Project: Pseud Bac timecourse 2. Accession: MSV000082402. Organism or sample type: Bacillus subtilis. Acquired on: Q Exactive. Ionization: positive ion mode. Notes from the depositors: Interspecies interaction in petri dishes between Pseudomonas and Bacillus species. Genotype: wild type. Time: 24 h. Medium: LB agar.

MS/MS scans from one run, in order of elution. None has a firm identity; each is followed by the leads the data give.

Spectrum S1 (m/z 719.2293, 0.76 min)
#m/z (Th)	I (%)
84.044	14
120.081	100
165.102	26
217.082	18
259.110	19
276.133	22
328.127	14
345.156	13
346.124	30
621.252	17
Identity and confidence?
[M+H]+ of C27H39N6O15P; a weak lead is NC(=O)CCC(NC(=O)C(N)Cc1ccccc1)C(=O)NC(COP(=O)(O)O)C(=O)NC(CCC(=O)O)C(=O)NC(CCC(=O)O)C(=O)O or something close to it. Likely class: Polypeptides.
Structure candidates for C27H39N6O15P [M+H]+, most likely first: 26% NC(=O)CCC(NC(=O)C(N)Cc1ccccc1)C(=O)NC(COP(=O)(O)O)C(=O)NC(CCC(=O)O)C(=O)NC(CCC(=O)O)C(=O)O; 74% other
Fragment ions: 84.044 C4H6NO+; 120.081 C8H10N+; 217.082 C8H13N2O5+; 328.127 C10H23N3O7P+; 345.156 C17H21N4O4+; 346.124 C13H20N3O8+; 621.252 C27H37N6O11+ (loss of H3PO4)

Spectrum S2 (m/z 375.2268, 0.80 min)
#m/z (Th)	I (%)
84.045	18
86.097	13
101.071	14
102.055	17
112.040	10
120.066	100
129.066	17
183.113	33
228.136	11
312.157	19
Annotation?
By mass alone: 129.066 C5H9N2O2+, 120.066 C4H10NO3+, 102.055 C4H8NO2+, 101.071 C4H9N2O+, 84.045 C4H6NO+. Commonly read as 84.045 (glutamate or glutamine fragment), though other structures fit.

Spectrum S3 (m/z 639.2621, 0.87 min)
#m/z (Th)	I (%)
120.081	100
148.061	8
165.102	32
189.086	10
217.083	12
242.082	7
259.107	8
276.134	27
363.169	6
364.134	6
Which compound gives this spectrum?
[M+H]+ of C27H38N6O12; a weak lead is NC(=O)CCC(NC(=O)C(N)Cc1ccccc1)C(=O)NC(CO)C(=O)NC(CCC(=O)O)C(=O)NC(CCC(=O)O)C(=O)O or something close to it. Likely class: Carboxylic acids and derivatives.
Structure candidates for C27H38N6O12 [M+H]+, most likely first: 68% NC(=O)CCC(NC(=O)C(N)Cc1ccccc1)C(=O)NC(CO)C(=O)NC(CCC(=O)O)C(=O)NC(CCC(=O)O)C(=O)O; 32% other
Fragment ions: 120.081 C8H10N+; 148.061 C5H10NO4+; 165.102 C9H13N2O+; 189.086 C7H13N2O4+; 242.082 C14H12NO3+; 259.107 C14H15N2O3+; 276.134 C14H18N3O3+; 364.134 C13H22N3O9+

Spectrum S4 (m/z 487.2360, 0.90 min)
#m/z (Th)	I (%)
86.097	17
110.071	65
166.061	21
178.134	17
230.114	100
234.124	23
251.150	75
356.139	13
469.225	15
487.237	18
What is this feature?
Neutral losses: H2O to 469.225. By mass alone: 110.071 C5H8N3+, 86.097 C5H12N+. Commonly read as 110.071 (histidine immonium), 86.097 (leucine or isoleucine immonium), though other structures fit.

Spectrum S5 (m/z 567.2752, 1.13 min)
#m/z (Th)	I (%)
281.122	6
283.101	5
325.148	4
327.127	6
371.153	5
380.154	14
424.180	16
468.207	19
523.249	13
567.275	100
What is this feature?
C23H40N6NaO9+; most likely C23H40N6O9 as [M+Na]+. No structure assigned.
Structure candidates for C23H40N6O9 [M+Na]+, most likely first: 18% CC(C)C(NC(=O)C1CCCN1C(=O)C(NC(=O)C(CCC(N)=O)NC(=O)C(N)C(C)O)C(C)O)C(=O)O (in silico); 82% other
Fragment ions: 281.122 C10H18N4NaO4+; 283.101 C9H16N4NaO5+; 327.127 C11H20N4NaO6+; 380.154 C14H23N5NaO6+; 424.180 C16H27N5NaO7+; 468.207 C18H31N5NaO8+ (loss of C5H9NO); 523.249 C21H36N6NaO8+ (loss of C2H4O); 567.275 precursor

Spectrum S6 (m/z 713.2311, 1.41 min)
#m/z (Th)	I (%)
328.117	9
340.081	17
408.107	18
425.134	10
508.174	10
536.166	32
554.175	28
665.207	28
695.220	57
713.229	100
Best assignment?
Neutral losses: H2O to 695.220.

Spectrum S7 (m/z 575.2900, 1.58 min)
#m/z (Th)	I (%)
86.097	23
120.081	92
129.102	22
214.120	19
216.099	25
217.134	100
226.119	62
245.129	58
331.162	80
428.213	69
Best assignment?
By mass alone: 129.102 C6H13N2O+, 120.081 C8H10N+, 86.097 C5H12N+. Commonly read as 120.081 (phenylalanine immonium), 86.097 (leucine or isoleucine immonium), though other structures fit. Ranked ion formulas (unconfirmed): C29H43N4O6S+ 0.10.

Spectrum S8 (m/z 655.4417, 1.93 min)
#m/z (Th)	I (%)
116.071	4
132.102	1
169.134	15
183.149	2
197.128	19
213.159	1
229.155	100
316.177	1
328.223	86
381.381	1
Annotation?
C32H59N6O8+; most likely C16H29N3O4 as [2M+H]+. No structure assigned. Another ion of the same compound would help confirm this.
Fragment ions: 116.071 C5H10NO2+; 169.134 C9H17N2O+; 197.128 C10H17N2O2+; 229.155 C11H21N2O3+; 328.223 C16H30N3O4+

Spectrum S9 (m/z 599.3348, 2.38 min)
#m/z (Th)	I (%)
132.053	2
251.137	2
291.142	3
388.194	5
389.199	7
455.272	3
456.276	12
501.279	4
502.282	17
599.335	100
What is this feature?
Composition C28H45N7NaO6+; not identified further. What was isolated is the M+1 isotope of that ion.

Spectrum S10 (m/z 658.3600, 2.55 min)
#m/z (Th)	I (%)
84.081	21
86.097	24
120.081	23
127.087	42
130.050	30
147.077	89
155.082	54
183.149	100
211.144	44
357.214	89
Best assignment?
By mass alone: 155.082 C7H11N2O2+, 147.077 C5H11N2O3+, 130.050 C5H8NO3+, 127.087 C6H11N2O+, 120.081 C8H10N+, 86.097 C5H12N+, 84.081 C5H10N+. Commonly read as 120.081 (phenylalanine immonium), 86.097 (leucine or isoleucine immonium), 84.081 (lysine or pipecolate immonium), though other structures fit. Ranked ion formulas (unconfirmed): C37H48N5O6+ 0.12.

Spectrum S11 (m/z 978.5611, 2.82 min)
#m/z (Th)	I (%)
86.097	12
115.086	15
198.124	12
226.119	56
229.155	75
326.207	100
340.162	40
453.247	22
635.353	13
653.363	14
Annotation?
C45H76N11O13+; most likely C45H75N11O13 as [M+H]+. No structure assigned.
Fragment ions: 86.097 C5H12N+; 115.086 C5H11N2O+; 198.124 C9H16N3O2+; 226.119 C10H16N3O3+; 229.155 C11H21N2O3+; 326.207 C16H28N3O4+

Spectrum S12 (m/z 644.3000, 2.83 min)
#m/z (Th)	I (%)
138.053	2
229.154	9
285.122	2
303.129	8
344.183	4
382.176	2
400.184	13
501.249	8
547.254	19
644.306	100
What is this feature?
Unknown.

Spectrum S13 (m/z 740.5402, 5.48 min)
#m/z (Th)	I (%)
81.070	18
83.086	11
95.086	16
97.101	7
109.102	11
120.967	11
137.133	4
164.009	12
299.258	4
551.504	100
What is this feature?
By mass alone: 109.102 C8H13+, 97.101 C7H13+, 95.086 C7H11+, 83.086 C6H11+, 81.070 C6H9+.

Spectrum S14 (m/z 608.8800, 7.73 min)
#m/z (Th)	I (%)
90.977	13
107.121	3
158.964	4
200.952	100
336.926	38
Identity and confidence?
Likely inorganic or metal-containing ion.

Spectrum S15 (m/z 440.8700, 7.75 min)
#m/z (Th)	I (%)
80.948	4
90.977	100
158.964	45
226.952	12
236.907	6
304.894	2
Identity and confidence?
Likely inorganic or metal-containing ion.
